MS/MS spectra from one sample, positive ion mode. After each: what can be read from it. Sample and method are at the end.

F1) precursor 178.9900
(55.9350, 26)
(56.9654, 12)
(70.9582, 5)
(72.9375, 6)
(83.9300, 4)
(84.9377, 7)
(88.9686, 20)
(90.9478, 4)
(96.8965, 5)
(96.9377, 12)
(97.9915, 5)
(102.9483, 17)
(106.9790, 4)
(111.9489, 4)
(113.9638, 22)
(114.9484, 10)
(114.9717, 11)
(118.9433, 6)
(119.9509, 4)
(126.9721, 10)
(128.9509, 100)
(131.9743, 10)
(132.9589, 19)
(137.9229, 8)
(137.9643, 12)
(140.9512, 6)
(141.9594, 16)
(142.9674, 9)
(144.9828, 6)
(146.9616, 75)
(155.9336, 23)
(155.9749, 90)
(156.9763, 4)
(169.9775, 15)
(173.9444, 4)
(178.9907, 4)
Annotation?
Reads as inorganic or metal-containing ion. RT 11.9 min.

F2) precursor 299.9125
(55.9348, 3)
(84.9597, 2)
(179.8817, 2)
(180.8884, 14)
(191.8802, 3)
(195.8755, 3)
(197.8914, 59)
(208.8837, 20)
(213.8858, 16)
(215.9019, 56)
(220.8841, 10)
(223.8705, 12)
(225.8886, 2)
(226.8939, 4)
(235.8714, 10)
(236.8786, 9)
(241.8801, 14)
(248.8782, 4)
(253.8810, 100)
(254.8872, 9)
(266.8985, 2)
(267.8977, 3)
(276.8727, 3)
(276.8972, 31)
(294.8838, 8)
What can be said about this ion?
Reads as inorganic or metal-containing ion. RT 12.0 min.

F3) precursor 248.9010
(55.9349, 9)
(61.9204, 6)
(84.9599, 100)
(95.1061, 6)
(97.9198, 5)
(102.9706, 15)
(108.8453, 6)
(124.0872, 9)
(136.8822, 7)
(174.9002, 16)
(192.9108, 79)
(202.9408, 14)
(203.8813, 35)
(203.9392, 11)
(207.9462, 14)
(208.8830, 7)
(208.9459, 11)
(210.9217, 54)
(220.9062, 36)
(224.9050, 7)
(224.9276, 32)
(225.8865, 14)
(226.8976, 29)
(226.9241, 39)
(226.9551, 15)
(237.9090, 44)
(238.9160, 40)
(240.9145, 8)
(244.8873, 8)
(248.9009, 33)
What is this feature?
Reads as inorganic or metal-containing ion. RT 12.0 min.

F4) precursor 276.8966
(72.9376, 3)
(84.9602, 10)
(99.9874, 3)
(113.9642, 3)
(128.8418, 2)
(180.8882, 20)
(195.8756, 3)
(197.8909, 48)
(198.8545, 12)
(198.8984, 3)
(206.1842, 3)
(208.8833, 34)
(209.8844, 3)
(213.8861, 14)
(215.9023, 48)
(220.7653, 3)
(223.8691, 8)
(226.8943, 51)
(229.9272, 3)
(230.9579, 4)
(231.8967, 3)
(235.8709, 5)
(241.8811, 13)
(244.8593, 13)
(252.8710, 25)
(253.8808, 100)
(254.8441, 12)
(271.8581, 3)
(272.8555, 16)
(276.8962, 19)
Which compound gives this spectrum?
Reads as inorganic or metal-containing ion. RT 12.0 min.

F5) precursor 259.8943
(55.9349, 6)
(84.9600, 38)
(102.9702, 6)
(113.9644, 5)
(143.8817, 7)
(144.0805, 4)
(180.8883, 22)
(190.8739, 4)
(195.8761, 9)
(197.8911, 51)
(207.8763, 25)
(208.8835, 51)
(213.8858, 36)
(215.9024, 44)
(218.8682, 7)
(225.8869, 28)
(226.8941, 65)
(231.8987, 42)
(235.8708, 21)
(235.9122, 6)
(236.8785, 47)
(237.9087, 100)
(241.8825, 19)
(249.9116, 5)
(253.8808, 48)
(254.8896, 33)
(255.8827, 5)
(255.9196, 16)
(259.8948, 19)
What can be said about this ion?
Reads as inorganic or metal-containing ion. RT 12.0 min.

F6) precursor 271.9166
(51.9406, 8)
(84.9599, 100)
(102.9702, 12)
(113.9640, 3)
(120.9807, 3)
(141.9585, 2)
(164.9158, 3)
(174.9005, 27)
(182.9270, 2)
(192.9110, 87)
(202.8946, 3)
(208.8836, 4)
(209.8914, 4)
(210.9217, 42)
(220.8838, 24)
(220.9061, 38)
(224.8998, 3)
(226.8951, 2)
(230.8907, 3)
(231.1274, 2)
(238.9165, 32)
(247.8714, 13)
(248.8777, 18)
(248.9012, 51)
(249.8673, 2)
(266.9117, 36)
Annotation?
Reads as inorganic or metal-containing ion. RT 11.9 min.

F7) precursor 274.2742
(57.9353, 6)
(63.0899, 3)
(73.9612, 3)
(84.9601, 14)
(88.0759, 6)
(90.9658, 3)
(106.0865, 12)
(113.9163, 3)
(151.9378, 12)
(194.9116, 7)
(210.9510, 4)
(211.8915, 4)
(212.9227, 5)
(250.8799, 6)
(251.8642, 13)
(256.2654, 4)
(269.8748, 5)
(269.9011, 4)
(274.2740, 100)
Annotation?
Composition C16H36NO2+; not identified further. RT 11.9 min.

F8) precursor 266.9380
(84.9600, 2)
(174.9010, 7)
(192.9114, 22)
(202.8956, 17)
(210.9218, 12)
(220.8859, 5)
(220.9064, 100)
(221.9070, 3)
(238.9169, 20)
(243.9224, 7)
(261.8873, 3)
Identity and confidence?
Reads as inorganic or metal-containing ion. RT 11.9 min.

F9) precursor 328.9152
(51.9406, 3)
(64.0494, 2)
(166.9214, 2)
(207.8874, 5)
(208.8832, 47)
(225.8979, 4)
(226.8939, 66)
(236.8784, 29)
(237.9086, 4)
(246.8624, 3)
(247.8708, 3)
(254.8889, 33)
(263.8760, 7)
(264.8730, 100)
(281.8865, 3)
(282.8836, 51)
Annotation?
Reads as inorganic or metal-containing ion. RT 12.0 min.

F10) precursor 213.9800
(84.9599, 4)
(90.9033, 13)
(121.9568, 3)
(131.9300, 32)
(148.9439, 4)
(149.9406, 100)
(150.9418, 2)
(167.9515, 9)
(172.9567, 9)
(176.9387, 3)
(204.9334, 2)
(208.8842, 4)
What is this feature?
Reads as inorganic or metal-containing ion. RT 11.9 min.

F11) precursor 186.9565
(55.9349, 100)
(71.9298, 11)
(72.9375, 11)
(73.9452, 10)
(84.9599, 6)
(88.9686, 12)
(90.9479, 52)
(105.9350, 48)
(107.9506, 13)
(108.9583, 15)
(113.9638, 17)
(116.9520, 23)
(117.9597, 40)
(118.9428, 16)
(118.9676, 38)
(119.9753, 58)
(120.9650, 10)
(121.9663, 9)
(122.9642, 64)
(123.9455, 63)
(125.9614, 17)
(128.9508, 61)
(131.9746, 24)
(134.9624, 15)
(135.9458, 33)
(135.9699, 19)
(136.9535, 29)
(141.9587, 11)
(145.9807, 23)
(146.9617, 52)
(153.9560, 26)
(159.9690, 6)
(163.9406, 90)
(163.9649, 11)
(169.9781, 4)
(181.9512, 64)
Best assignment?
Reads as inorganic or metal-containing ion. RT 11.9 min.

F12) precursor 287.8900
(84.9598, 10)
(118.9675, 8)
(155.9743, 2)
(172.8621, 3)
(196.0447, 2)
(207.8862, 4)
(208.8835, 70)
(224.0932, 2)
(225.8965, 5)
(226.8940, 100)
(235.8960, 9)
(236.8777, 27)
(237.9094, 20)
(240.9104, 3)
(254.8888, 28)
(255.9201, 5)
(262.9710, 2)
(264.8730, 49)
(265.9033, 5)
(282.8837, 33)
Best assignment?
Reads as inorganic or metal-containing ion. RT 12.0 min.

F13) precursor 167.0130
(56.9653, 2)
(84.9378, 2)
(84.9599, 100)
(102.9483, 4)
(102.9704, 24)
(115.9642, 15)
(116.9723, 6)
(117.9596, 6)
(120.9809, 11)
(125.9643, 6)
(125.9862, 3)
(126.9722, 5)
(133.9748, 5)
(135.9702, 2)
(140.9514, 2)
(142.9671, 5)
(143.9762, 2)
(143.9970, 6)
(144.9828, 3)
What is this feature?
Reads as inorganic or metal-containing ion. RT 11.9 min.

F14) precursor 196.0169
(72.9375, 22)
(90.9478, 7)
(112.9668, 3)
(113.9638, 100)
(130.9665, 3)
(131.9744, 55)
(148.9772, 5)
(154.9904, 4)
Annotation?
Reads as inorganic or metal-containing ion. RT 11.9 min.

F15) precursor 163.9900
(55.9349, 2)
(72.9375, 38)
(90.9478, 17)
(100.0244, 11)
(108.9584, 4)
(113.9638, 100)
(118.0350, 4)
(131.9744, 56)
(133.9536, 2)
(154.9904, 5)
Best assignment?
Reads as inorganic or metal-containing ion. RT 11.9 min.

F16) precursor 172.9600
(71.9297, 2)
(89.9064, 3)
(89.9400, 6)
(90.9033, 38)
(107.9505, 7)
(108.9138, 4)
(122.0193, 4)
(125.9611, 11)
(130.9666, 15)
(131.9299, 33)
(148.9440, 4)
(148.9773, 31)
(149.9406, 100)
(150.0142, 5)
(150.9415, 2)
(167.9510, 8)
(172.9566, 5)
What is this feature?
Reads as inorganic or metal-containing ion. RT 11.9 min.

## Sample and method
Organism: Mus musculus
Acquired on: Q Exactive
Sample: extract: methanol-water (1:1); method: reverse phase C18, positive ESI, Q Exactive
Dataset: ABX 3D Mouse Plates 1-16
